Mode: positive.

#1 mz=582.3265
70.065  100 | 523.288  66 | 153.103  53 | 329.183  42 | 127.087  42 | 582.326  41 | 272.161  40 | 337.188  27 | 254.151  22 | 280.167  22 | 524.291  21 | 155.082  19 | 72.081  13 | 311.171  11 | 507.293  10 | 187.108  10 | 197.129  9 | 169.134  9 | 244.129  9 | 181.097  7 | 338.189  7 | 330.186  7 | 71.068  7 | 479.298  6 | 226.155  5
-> Mass differences fit C2H5NO2 to 507.293. Low-mass fragments fit 153.103 C8H13N2O+, 72.081 C4H10N+, 70.065 C4H8N+. Possible markers: 70.065 (proline immonium). Retention 7.2 min.

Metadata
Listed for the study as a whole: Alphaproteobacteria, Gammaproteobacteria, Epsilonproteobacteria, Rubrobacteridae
Mass spectrometer: maXis
Material: bacterial cells
Method: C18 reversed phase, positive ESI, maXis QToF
Extract: acetone extract of biomass
Title: A metabolomics toolbox to assess and compare the metabolic potential of unexplored recalcitrant bacteria
Keywords: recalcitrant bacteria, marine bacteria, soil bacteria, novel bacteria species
